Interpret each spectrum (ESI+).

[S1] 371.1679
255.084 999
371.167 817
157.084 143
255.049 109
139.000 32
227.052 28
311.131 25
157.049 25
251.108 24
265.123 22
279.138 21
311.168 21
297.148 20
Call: Ion C16H28NaO8+, likely [M+Na]+ of C16H28O8; structure open. This ion alone may not settle the call. Confidence 0.86. Retention time: 8.2 min.

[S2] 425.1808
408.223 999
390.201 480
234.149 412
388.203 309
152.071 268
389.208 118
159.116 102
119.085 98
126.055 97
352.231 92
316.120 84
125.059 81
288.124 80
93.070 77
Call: Small ions: 159.116 C12H15+, 152.071 C8H10NO2+, 119.085 C9H11+. Retention time: 8.6 min.

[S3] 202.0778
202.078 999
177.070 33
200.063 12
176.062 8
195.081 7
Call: Probably not a sample metabolite as such: calcium adduct ion, CaC10H14N2+. Confidence 0.53. Retention time: 10.2 min.

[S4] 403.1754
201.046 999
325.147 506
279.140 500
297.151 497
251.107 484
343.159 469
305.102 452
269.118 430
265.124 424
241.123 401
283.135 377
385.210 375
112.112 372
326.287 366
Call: Losses from the precursor: C6H10O5 to 241.123. Peaks explained: 305.102 C16H17O6+, 251.107 C17H15O2+, 241.123 C16H17O2+. Ion formula probably C22H27O7+. Retention time: 11.1 min.

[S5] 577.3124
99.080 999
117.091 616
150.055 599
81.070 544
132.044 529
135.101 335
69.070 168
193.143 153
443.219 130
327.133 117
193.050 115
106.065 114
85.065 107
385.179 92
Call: Small ions: 117.091 C6H13O2+, 99.080 C6H11O+, 81.070 C6H9+. Retention time: 13.9 min.

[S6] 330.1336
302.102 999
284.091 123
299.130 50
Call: Losses from the precursor: C2H4 to 302.102, C2H6O to 284.091. Fragments: 302.102 C16H16NO5+, 284.091 C16H14NO4+. Ion C18H20NO5+, likely [M+H]+ of C18H19NO5; structure open. Confidence 0.72. Retention time: 15.7 min.

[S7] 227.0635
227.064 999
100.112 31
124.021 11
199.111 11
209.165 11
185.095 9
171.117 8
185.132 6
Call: Not annotated. Retention time: 16.1 min.

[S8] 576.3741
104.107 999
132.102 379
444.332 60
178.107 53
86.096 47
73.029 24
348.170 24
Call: Tentative formulas, best first: C29H54NO10+ 0.86. Assuming C29H54NO10+: peaks explained: 444.332 C24H46NO6+, 178.107 C7H16NO4+. Retention time: 16.2 min.

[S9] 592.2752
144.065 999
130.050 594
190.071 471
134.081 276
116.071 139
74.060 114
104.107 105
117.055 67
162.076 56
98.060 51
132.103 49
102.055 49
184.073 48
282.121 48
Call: Ion formula probably C30H42NO11+. This ion alone may not settle the call. Confidence 0.57. Retention time: 17.5 min.

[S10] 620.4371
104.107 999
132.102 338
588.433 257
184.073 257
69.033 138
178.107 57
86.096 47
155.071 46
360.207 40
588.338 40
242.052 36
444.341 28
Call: Small ions: 132.102 C6H14NO2+, 104.107 C5H14NO+, 69.033 C4H5O+. Commonly read as 104.107 (choline), though other structures fit. Retention time: 17.9 min.

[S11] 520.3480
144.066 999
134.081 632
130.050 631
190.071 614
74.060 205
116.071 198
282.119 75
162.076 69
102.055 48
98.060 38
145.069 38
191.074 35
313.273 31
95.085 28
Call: Small ions: 144.066 C6H10NO3+, 134.081 C5H12NO3+, 130.050 C5H8NO3+. Retention time: 18.2 min.

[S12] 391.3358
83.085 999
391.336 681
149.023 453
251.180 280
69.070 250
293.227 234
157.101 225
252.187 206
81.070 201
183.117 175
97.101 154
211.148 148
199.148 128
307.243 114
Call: Small ions: 157.101 C12H13+, 83.085 C6H11+, 69.070 C5H9+. Retention time: 20.2 min.

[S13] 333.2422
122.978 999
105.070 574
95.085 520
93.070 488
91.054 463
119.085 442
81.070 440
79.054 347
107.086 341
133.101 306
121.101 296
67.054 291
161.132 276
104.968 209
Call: Main product ions: 119.085 C9H11+, 105.070 C8H9+, 95.085 C7H11+, 93.070 C7H9+, 91.054 C7H7+, 81.070 C6H9+. Composition C21H33O3+; not identified further. Confidence 1.00. Retention time: 21.7 min.

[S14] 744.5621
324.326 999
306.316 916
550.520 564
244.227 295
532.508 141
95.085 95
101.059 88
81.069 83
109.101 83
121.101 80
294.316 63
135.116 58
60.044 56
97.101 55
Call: Ion C41H78NO10+, likely [M+H]+ of C41H77NO10; structure open. Confidence 0.89. Retention time: 22.6 min.
Candidates for C41H77NO10 [M+H]+, with the chance of each: CCCCCCCCCCCCC(O)C(=O)NC(COC1OC(C(=O)O)C(O)C(O)C1O)C(O)CCCCCCCCCC1CC1CCCCCC, p=0.30; none of these, p=0.70

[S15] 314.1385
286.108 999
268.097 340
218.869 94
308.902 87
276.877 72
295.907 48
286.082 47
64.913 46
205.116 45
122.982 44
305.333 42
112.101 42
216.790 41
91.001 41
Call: Losses from the precursor: C2H4 to 286.108, C2H6O to 268.097. Tentative formulas, best first: C18H20NO4+ 0.45. Retention time: 25.0 min.

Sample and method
Source given for the study: environmental samples
MS platform: Q Exactive
Preparation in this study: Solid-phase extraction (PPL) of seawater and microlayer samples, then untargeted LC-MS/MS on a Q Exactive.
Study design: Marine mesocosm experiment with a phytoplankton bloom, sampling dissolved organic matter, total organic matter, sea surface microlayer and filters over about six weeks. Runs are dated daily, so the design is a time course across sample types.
This injection: extract: solid-phase extraction (PPL); material: total organic matter; setting: seaspray mesocosm
Dataset: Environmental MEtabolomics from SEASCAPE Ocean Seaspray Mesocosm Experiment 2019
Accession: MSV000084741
